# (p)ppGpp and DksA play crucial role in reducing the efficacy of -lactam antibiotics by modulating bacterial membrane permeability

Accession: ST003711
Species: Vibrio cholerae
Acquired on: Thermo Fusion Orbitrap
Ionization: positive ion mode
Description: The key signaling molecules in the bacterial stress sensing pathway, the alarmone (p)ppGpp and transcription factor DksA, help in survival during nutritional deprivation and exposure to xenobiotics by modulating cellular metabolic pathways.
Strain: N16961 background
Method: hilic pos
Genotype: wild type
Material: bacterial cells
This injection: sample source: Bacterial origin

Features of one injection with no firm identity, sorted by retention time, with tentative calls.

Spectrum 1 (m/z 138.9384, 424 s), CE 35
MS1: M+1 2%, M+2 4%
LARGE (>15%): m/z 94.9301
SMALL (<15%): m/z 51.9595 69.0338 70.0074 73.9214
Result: Reads as inorganic or metal-containing ion. Confidence 0.65.

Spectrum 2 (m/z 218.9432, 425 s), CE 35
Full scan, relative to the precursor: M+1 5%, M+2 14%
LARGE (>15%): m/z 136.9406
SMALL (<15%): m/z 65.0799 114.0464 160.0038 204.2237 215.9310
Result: Reads as salt cluster ion (C2H6O6PNaK+). A better scan would help confirm this. Confidence 0.95.

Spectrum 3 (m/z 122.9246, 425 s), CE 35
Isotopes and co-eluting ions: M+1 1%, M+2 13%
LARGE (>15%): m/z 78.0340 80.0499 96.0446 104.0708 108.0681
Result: Unassigned.

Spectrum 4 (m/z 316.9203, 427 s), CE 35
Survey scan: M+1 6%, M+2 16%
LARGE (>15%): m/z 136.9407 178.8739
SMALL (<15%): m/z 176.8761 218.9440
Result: Reads as inorganic or metal-containing ion. Confidence 0.80.

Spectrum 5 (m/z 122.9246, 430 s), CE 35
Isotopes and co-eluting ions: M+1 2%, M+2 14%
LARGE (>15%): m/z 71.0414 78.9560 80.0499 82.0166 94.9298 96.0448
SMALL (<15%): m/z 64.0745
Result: Neutral losses: CO to 94.9298.

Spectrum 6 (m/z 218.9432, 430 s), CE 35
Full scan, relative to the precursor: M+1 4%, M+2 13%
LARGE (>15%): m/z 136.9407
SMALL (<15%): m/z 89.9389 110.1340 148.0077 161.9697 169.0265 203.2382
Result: Reads as inorganic or metal-containing ion. Confidence 0.65.

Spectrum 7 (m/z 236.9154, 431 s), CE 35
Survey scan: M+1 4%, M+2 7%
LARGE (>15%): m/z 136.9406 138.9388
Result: Reads as inorganic or metal-containing ion. Confidence 0.80.

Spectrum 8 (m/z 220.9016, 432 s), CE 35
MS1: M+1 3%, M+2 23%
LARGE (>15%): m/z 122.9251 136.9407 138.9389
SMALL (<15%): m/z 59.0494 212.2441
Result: Reads as salt cluster ion (CH4O6PK2+). Confidence 0.95.
